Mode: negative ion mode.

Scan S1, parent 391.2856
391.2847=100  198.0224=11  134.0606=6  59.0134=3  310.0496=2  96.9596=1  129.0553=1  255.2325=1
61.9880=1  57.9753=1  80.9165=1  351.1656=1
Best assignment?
Best ion formula, uncertain: C24H39O4-. Retention time: 1.7 min. Collision energy 35.

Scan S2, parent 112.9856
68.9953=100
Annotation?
Likely Trifluoroacetic acid, O=C(O)C(F)(F)F (C2HF3O2, [M-H]-). Class: Carboxylic acids and derivatives. Retention time: 1.8 min. Collision energy 35.
Candidates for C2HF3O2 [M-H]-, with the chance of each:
  Trifluoroacetic acid, O=C(O)C(F)(F)F (0.76)
  none of these (0.24)
Assigned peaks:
  68.9953: CF3- loss of CO2

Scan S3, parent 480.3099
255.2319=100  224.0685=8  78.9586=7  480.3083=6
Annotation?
C23H47NO7P-; most likely C23H48NO7P as [M-H]-. No structure assigned. Class: Glycerophospholipids. Retention time: 1.7 min. Collision energy 35.
Candidates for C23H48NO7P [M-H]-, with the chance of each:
  CCCCCCCCCCCCCCCC(=O)OCC(O)COP(=O)(O)OCCN(C)C (0.30)
  none of these (0.70)
Assigned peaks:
  78.9586: O3P-
  224.0685: C7H15NO5P-
  255.2319: C16H31O2-
  480.3083: precursor

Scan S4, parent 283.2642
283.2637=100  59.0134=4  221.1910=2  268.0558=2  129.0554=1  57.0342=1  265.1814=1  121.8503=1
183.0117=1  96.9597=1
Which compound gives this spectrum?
C18H35O2-; most likely C18H36O2 as [M-H]-. No structure assigned. Retention time: 1.7 min. Collision energy 35.
Assigned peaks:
  57.0342: C3H5O-
  59.0134: C2H3O2-
  221.1910: C15H25O- loss of C3H10O
  283.2637: precursor

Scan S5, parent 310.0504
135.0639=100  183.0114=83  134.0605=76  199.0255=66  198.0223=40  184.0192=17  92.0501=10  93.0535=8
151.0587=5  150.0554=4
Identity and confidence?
C12H12N3O5S-; most likely C12H13N3O5S as [M-H]-. No structure assigned. Class: Benzene and substituted derivatives. A better scan would help confirm this. Retention time: 1.7 min. Collision energy 35.
Candidates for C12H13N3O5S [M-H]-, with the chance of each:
  N4-acetyl-5-hydroxysulfamethoxazole*, CC(=O)Nc1ccc(S(=O)(=O)Nc2cc(CO)on2)cc1 (0.32)
  COc1cc(NS(=O)(=O)c2ccc(NC(C)=O)cc2)no1 (in silico) (0.03)
  none of these (0.65)
Assigned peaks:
  92.0501: C6H6N-
  134.0605: C8H8NO-
  150.0554: C8H8NO2-
  151.0587: C9H11S-
  183.0114: C8H7O3S-
  184.0192: C8H8O3S-•
  198.0223: C8H8NO3S-

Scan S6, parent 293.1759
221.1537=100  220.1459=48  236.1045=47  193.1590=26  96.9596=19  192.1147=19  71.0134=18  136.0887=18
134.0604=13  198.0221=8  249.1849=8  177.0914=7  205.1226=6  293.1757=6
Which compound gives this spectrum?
Likely CC(C)(C)C1=CC(O)(CCC(=O)O)C=C(C(C)(C)C)C1=O or a close isomer (C17H26O4, [M-H]-). Class: Prenol lipids. Retention time: 1.7 min. Collision energy 35.
Candidates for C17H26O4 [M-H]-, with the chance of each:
  CC(C)(C)C1=CC(O)(CCC(=O)O)C=C(C(C)(C)C)C1=O (0.48)
  none of these (0.52)
Assigned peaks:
  71.0134: C3H3O2-
  136.0887: C9H12O-•
  177.0914: C11H13O2-
  192.1147: C12H16O2-•
  193.1590: C13H21O-
  205.1226: C13H17O2- loss of C4H8O2
  220.1459: C14H20O2-•
  221.1537: C14H21O2- loss of C3H4O2
  236.1045: C13H16O4-•
  249.1849: C16H25O2- loss of CO2
  293.1757: precursor

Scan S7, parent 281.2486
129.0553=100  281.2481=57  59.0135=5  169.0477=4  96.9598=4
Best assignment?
Best ion formula, uncertain: C18H33O2-. The call may need more than this one scan. Much of the strong signal is not assigned to this ion. Retention time: 1.7 min. Collision energy 35.

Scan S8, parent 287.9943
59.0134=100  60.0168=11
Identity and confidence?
Small ions: 59.0134 C2H3O2-. Formula candidates: C8H8N3O5P2- (score 0.22, explains 59%). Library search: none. Retention time: 1.8 min. Collision energy 35.

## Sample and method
Sample origin: Homo sapiens
Acquired on: Thermo Orbitrap Fusion Lumos Tribrid
Preparation in this study: Bone marrow serum, untargeted LC-MS on Orbitrap Fusion Lumos, HILIC and reversed-phase columns, positive and negative ionisation.
Treatment: CD19 CAR T cell therapy
Method: HILIC negative
Material: bone marrow serum
Clinical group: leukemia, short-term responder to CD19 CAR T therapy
Time: day 28 after CAR T infusion
Data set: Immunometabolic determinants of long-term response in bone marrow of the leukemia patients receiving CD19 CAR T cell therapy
